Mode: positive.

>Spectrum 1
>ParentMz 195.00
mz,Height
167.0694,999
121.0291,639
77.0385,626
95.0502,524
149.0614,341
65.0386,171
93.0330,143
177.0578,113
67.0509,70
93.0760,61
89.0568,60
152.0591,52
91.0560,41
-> No annotation. Retention time: 17.6 min.

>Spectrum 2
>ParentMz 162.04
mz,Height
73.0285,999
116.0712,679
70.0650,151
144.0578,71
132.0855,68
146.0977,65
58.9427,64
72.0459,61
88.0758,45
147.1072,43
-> No annotation. Retention time: 17.5 min.

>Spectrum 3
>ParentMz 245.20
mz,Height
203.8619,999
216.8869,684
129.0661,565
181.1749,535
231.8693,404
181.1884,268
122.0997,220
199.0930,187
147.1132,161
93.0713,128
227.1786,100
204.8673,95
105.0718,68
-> Likely inorganic or metal-containing ion. This scan alone may not settle the call. Confidence 0.78. Retention time: 17.6 min.

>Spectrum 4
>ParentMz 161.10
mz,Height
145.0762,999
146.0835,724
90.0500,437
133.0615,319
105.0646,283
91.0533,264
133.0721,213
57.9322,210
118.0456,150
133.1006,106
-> Unknown. Retention time: 17.6 min.

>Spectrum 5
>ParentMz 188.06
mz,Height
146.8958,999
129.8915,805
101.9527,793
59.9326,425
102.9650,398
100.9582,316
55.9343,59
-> Likely inorganic or metal-containing ion. Confidence 0.80. Retention time: 17.5 min.

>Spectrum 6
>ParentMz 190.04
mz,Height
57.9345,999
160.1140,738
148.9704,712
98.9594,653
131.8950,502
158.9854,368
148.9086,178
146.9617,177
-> Likely inorganic or metal-containing ion. This scan alone may not settle the call. Confidence 0.78. Retention time: 17.6 min.

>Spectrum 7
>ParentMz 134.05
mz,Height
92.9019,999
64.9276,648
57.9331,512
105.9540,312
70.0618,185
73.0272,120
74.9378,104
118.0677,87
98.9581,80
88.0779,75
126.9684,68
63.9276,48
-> Likely inorganic or metal-containing ion. Confidence 0.80. Retention time: 17.6 min.

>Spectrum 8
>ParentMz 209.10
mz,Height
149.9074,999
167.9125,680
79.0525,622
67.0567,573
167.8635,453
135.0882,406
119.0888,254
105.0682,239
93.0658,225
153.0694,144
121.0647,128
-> Likely inorganic or metal-containing ion. This scan alone may not settle the call. Confidence 0.78. The spectrum may be mixed. Retention time: 17.6 min.

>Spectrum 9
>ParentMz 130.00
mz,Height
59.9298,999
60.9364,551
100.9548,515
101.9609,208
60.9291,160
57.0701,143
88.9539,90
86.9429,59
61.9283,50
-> Likely inorganic or metal-containing ion. Confidence 0.80. Retention time: 17.6 min.

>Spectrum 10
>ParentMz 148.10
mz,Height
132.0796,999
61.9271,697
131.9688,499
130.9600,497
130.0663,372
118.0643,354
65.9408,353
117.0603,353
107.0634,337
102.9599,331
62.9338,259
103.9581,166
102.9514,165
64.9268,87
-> Likely inorganic or metal-containing ion. This scan alone may not settle the call. Confidence 0.78. Retention time: 17.6 min.

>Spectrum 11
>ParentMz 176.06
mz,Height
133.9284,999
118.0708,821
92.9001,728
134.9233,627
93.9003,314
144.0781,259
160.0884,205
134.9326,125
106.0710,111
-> Likely inorganic or metal-containing ion. This scan alone may not settle the call. Confidence 0.78. Retention time: 17.6 min.

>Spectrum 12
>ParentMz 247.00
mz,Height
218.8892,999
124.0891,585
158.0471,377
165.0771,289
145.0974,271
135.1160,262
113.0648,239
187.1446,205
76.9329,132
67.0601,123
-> Likely inorganic or metal-containing ion. This scan alone may not settle the call. Confidence 0.78. Retention time: 17.6 min.

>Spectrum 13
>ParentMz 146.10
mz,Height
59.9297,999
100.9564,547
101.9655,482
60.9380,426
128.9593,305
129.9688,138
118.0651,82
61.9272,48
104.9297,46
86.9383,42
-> Likely inorganic or metal-containing ion. Confidence 0.80. Retention time: 17.6 min.

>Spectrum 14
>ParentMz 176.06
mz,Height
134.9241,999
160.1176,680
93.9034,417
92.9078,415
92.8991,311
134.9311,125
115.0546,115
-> Likely inorganic or metal-containing ion. This scan alone may not settle the call. Confidence 0.78. Retention time: 17.5 min.

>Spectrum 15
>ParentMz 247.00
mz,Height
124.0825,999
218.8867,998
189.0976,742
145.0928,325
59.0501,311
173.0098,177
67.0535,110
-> Likely inorganic or metal-containing ion. This scan alone may not settle the call. Confidence 0.78. Retention time: 17.5 min.

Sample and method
Organism or sample type: Mus musculus
Acquired on: ABI Sciex 5600 TripleTOF
Genotype: wild type
Material: serum
Treatment: PCB126
Sample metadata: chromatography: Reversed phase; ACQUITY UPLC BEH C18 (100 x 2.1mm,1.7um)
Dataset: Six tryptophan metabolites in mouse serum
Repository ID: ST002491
